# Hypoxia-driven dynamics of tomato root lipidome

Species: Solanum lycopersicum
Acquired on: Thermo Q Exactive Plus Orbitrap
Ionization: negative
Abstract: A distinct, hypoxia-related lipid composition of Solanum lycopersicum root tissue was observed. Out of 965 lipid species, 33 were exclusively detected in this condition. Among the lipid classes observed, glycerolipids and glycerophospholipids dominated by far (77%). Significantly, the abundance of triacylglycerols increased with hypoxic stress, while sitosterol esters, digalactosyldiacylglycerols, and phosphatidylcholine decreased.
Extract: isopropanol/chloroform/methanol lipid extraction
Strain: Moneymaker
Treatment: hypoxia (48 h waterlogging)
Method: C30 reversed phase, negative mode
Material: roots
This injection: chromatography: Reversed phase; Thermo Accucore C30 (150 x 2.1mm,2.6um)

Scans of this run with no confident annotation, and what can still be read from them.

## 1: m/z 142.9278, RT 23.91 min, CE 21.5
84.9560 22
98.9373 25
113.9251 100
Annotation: Reads as inorganic or metal-containing ion. This scan alone may not settle the call. (p = 0.78) The spectrum may be mixed.

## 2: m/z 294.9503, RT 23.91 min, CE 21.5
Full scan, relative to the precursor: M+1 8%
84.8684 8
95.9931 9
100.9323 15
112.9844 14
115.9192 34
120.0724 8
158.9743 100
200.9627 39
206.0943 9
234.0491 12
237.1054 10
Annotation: Reads as inorganic or metal-containing ion. (p = 0.80)

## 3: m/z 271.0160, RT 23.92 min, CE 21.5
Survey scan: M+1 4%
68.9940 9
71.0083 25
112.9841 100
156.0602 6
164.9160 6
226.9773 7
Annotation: Reads as inorganic or metal-containing ion. (p = 0.80)

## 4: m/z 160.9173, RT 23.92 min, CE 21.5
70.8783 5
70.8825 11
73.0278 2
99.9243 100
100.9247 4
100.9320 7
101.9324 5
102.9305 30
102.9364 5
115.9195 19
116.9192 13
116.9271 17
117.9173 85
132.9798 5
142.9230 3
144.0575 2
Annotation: Reads as inorganic or metal-containing ion. (p = 0.80) The spectrum may be mixed.

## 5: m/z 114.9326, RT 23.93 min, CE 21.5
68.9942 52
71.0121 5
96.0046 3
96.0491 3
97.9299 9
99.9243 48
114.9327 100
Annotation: Reads as inorganic or metal-containing ion. This scan alone may not settle the call. (p = 0.78) The spectrum may be mixed.

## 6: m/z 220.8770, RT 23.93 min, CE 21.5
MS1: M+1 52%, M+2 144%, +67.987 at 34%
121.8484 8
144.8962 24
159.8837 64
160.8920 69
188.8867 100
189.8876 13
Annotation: Reads as inorganic or metal-containing ion. (p = 0.80)

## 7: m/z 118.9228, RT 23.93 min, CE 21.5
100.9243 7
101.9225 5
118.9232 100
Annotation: Reads as inorganic or metal-containing ion. This scan alone may not settle the call. (p = 0.78) The spectrum may be mixed.

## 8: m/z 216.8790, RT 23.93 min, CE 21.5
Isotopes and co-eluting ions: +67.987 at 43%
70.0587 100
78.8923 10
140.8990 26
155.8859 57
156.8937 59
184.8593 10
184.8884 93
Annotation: Reads as inorganic or metal-containing ion. (p = 0.80)

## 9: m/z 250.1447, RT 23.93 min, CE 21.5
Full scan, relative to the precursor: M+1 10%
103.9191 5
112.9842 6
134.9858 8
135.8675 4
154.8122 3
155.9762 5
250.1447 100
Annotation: Reads as inorganic or metal-containing ion. This scan alone may not settle the call. (p = 0.78)

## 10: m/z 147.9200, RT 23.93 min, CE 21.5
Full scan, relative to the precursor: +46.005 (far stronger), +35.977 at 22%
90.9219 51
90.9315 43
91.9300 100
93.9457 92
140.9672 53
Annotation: Reads as inorganic or metal-containing ion. (p = 0.80)

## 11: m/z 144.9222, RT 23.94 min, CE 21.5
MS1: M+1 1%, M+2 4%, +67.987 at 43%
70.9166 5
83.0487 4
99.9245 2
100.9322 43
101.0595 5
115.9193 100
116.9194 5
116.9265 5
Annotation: Reads as inorganic or metal-containing ion. (p = 0.80)

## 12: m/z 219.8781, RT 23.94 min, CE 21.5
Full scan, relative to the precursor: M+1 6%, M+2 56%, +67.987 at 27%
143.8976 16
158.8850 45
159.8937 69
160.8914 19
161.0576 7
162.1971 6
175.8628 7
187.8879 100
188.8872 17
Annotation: Reads as inorganic or metal-containing ion. (p = 0.80)

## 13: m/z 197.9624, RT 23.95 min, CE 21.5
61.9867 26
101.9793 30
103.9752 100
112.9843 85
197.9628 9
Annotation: Reads as inorganic or metal-containing ion. (p = 0.80)

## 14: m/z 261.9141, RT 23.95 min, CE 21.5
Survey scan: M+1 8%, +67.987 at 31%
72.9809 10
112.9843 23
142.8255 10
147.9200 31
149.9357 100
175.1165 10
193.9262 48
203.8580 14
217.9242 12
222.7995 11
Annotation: Reads as inorganic or metal-containing ion. (p = 0.80)

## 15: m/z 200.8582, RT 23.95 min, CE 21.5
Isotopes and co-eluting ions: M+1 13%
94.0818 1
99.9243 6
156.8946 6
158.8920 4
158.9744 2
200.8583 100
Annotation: Reads as inorganic or metal-containing ion. (p = 0.80)

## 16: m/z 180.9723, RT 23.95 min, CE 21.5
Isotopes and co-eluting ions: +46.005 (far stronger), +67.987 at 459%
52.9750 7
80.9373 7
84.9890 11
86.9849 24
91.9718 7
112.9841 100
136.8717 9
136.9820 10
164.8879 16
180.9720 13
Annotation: Reads as inorganic or metal-containing ion. (p = 0.80)

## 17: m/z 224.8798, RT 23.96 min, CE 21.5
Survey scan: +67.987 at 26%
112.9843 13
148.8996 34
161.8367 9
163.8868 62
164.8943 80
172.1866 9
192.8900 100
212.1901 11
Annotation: Reads as inorganic or metal-containing ion. (p = 0.80)

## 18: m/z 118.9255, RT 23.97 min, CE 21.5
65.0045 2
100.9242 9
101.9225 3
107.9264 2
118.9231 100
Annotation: Reads as inorganic or metal-containing ion. (p = 0.65) The spectrum may be mixed.

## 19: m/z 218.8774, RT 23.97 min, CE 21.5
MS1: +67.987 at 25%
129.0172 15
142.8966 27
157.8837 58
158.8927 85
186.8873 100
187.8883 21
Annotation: Reads as inorganic or metal-containing ion. (p = 0.80)

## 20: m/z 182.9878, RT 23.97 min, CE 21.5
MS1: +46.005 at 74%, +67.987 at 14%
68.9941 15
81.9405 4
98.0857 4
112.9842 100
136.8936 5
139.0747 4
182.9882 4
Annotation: Reads as inorganic or metal-containing ion. This scan alone may not settle the call. (p = 0.78)

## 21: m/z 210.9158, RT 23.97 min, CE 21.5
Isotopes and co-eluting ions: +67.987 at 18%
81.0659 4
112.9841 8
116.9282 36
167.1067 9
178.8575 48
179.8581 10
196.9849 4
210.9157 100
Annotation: Reads as inorganic or metal-containing ion. (p = 0.80)

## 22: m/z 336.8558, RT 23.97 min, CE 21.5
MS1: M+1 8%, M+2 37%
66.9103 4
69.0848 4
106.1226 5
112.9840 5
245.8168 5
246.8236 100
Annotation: Reads as inorganic or metal-containing ion. This scan alone may not settle the call. (p = 0.78)
